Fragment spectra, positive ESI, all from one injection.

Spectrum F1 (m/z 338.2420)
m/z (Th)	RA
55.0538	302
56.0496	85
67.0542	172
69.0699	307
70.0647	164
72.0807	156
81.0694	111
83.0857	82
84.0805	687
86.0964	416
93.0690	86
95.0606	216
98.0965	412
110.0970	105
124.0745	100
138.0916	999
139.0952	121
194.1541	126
Candidate ion formulas, none certain: C18H32N3O3+ (83% of fragment height). The first would be C18H31N3O3 as [M+H]+. Under C18H32N3O3+: fragments: 194.1541 C12H20NO+, 138.0916 C8H12NO+, 124.0745 C7H10NO+, 110.0970 C7H12N+, 98.0965 C6H12N+, 95.0606 C5H7N2+, 93.0690 C7H9+, 86.0964 C5H12N+, 84.0805 C5H10N+, 83.0857 C6H11+, 81.0694 C6H9+, 72.0807 C4H10N+, 70.0647 C4H8N+, 69.0699 C5H9+, 67.0542 C5H7+, 56.0496 C3H6N+, 55.0538 C4H7+. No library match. RT 413 s.

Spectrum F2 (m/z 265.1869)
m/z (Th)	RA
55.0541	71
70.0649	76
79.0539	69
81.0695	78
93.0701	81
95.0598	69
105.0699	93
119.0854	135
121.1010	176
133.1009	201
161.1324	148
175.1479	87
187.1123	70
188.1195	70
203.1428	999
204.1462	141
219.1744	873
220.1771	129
Composition C13H26N2NaO2+; not identified further. This ion alone may not settle the call. Much of the strong signal is not assigned to this ion. RT 432 s.

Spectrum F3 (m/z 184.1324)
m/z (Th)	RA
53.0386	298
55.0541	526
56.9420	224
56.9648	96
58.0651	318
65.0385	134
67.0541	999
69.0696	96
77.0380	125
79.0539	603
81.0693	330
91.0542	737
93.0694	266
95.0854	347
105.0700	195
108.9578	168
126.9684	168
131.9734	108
Tentative composition C10H18NO2+. The call may need more than this one scan. Confidence 0.82. RT 455 s.
Annotated peaks: 105.0700 C8H9+; 95.0854 C7H11+; 93.0694 C7H9+; 91.0542 C7H7+; 81.0693 C6H9+; 79.0539 C6H7+; 77.0380 C6H5+; 69.0696 C5H9+; 67.0541 C5H7+; 65.0385 C5H5+; 58.0651 C3H8N+; 55.0541 C4H7+; 53.0386 C4H5+

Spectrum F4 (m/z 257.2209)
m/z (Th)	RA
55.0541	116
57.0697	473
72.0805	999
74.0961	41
Ion C14H29N2O2+, likely [M+H]+ of C14H28N2O2; structure open. Confidence 0.79. RT 457 s.
Annotated peaks: 74.0961 C4H12N+; 72.0805 C4H10N+; 57.0697 C4H9+; 55.0541 C4H7+

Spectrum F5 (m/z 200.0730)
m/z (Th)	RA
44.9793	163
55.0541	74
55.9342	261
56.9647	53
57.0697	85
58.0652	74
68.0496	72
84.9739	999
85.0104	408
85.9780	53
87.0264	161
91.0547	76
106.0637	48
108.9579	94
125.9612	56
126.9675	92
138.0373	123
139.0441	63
Fragments with one fitting formula: 91.0547 C7H7+, 68.0496 C4H6N+, 58.0652 C3H8N+, 57.0697 C4H9+, 55.0541 C4H7+. Candidate ion formulas, none certain: C9H14NO2S+ (61% of fragment height). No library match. RT 460 s.

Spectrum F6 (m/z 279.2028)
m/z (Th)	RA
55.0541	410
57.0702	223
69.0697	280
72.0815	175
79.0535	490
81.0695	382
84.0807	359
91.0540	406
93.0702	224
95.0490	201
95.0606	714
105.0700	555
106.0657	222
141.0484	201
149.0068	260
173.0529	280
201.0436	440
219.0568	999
Fragments with one fitting formula: 84.0807 C5H10N+, 81.0695 C6H9+, 79.0535 C6H7+, 69.0697 C5H9+, 57.0702 C4H9+, 55.0541 C4H7+. Formula: undetermined. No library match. RT 464 s.

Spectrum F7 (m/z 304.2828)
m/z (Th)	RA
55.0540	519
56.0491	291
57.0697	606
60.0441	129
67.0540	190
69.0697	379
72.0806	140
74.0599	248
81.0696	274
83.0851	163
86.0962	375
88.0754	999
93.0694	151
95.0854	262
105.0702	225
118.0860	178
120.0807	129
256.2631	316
Tentative composition C17H38NO3+. Confidence 0.57. RT 499 s.
Annotated peaks: 256.2631 C16H34NO+; 118.0860 C5H12NO2+; 105.0702 C8H9+; 95.0854 C7H11+; 93.0694 C7H9+; 88.0754 C4H10NO+; 86.0962 C5H12N+; 83.0851 C6H11+; 81.0696 C6H9+; 74.0599 C3H8NO+; 72.0806 C4H10N+; 69.0697 C5H9+; 67.0540 C5H7+; 60.0441 C2H6NO+; 57.0697 C4H9+; 56.0491 C3H6N+; 55.0540 C4H7+

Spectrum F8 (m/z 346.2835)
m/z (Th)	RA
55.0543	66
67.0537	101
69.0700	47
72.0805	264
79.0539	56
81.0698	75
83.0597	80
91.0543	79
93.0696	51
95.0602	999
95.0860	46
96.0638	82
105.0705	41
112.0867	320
Tentative composition C21H36N3O+. Confidence 0.58. RT 502 s.
Annotated peaks: 112.0867 C5H10N3+; 105.0705 C8H9+; 95.0860 C7H11+; 95.0602 C5H7N2+; 93.0696 C7H9+; 91.0543 C7H7+; 83.0597 C4H7N2+; 81.0698 C6H9+; 79.0539 C6H7+; 72.0805 C4H10N+; 69.0700 C5H9+; 67.0537 C5H7+; 55.0543 C4H7+

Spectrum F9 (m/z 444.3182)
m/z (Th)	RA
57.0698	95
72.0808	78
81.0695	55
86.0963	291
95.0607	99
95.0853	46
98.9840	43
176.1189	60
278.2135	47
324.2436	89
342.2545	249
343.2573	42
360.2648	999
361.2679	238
Fragments with one fitting formula: 95.0607 C5H7N2+, 86.0963 C5H12N+, 81.0695 C6H9+, 72.0808 C4H10N+, 57.0698 C4H9+. Formula: undetermined. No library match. RT 504 s.

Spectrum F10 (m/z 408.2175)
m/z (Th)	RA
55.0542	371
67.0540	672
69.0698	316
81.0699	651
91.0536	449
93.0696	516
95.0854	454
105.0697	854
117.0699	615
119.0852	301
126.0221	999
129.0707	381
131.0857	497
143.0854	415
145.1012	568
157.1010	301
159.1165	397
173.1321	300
Tentative composition C22H34NO4S+. Confidence 0.69. RT 507 s.
Annotated peaks: 173.1321 C13H17+; 159.1165 C12H15+; 157.1010 C12H13+; 145.1012 C11H13+; 143.0854 C11H11+; 131.0857 C10H11+; 126.0221 C2H8NO3S+; 119.0852 C9H11+; 117.0699 C9H9+; 105.0697 C8H9+; 95.0854 C7H11+; 93.0696 C7H9+; 91.0536 C7H7+; 81.0699 C6H9+; 69.0698 C5H9+; 67.0540 C5H7+; 55.0542 C4H7+

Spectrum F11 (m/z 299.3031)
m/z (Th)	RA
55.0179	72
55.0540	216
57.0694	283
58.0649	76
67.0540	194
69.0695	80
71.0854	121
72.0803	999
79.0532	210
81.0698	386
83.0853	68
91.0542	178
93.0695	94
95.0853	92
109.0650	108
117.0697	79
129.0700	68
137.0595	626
Ion C18H39N2O+, likely [M+H]+ of C18H38N2O; structure open. Confidence 0.79. RT 509 s.
Annotated peaks: 109.0650 C7H9O+; 95.0853 C7H11+; 93.0695 C7H9+; 91.0542 C7H7+; 83.0853 C6H11+; 81.0698 C6H9+; 79.0532 C6H7+; 72.0803 C4H10N+; 71.0854 C5H11+; 69.0695 C5H9+; 67.0540 C5H7+; 58.0649 C3H8N+; 57.0694 C4H9+; 55.0540 C4H7+; 55.0179 C3H3O+

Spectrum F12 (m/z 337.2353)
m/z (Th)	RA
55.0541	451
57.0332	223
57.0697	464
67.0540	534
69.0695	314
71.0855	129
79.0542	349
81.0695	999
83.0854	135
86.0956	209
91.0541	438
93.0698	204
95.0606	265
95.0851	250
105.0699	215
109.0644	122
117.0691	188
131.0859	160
Fragments with one fitting formula: 131.0859 C10H11+, 117.0691 C9H9+, 109.0644 C7H9O+, 105.0699 C8H9+, 95.0851 C7H11+, 95.0606 C5H7N2+, 93.0698 C7H9+, 91.0541 C7H7+, 83.0854 C6H11+, 81.0695 C6H9+, 79.0542 C6H7+, 71.0855 C5H11+, 69.0695 C5H9+, 67.0540 C5H7+, 57.0697 C4H9+, 57.0332 C3H5O+, 55.0541 C4H7+. Formula: undetermined. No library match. RT 512 s.

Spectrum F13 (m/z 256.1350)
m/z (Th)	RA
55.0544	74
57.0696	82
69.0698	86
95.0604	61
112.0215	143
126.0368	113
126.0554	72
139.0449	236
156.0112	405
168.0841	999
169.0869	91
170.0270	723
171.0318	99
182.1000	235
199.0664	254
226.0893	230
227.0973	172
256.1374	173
Ion C13H22NO2S+, likely [M+H]+ of C13H21NO2S; structure open. Confidence 0.84. RT 525 s.
Chance of each structure for C13H21NO2S [M+H]+: ditolamide, CCCN(CCC)S(=O)(=O)c1ccc(C)cc1, p=0.10; [(1R)-1-(1,3-thiazol-2-yl)hexyl] butanoate, CCCCCC(OC(=O)CCC)c1nccs1, p=0.04; other, p=0.86
Annotated peaks: 256.1374 C13H22NO2S+ (precursor); 227.0973 C11H17NO2S+•; 226.0893 C11H16NO2S+; 199.0664 C9H13NO2S+•; 182.1000 C10H16NS+; 170.0270 C7H8NO2S+; 168.0841 C9H14NS+; 156.0112 C6H6NO2S+; 139.0449 C7H9NS+•; 126.0554 C6H8NO2+; 126.0368 C6H8NS+; 112.0215 C5H6NS+; 69.0698 C5H9+; 57.0696 C4H9+; 55.0544 C4H7+

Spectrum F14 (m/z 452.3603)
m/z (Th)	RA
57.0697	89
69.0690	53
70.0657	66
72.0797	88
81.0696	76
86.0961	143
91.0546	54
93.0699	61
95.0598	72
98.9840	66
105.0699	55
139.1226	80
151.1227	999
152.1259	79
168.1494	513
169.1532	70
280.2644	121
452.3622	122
Ion C29H46N3O+, likely [M+H]+ of C29H45N3O; structure open. Confidence 0.70. RT 546 s.
Annotated peaks: 452.3622 C29H46N3O+ (precursor); 168.1494 C9H18N3+; 151.1227 C9H15N2+; 139.1226 C8H15N2+; 105.0699 C8H9+; 95.0598 C5H7N2+; 93.0699 C7H9+; 91.0546 C7H7+; 86.0961 C5H12N+; 81.0696 C6H9+; 72.0797 C4H10N+; 70.0657 C4H8N+; 69.0690 C5H9+; 57.0697 C4H9+

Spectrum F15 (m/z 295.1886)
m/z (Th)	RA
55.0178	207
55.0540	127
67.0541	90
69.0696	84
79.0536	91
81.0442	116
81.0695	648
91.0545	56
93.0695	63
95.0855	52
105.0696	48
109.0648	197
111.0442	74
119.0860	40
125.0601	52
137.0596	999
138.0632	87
Candidate ion formulas, none certain: C17H27O4+ (88% of fragment height). Under C17H27O4+: main product ions: 137.0596 C8H9O2+, 125.0601 C7H9O2+, 119.0860 C9H11+, 111.0442 C6H7O2+, 109.0648 C7H9O+, 105.0696 C8H9+, 95.0855 C7H11+, 93.0695 C7H9+, 91.0545 C7H7+, 81.0695 C6H9+, 79.0536 C6H7+, 69.0696 C5H9+, 67.0541 C5H7+, 55.0540 C4H7+, 55.0178 C3H3O+. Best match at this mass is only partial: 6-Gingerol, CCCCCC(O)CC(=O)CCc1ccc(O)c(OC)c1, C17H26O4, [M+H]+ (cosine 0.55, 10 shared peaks). RT 557 s.

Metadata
Sample origin: Scopalina hapalia
Method: UHPLC-HRMS/MS positive mode
Material: marine sponge
Extract: dichloromethane-methanol (1:1) crude extract
Study: Scopalina crude extracts
Keywords: Marine sponge
Repository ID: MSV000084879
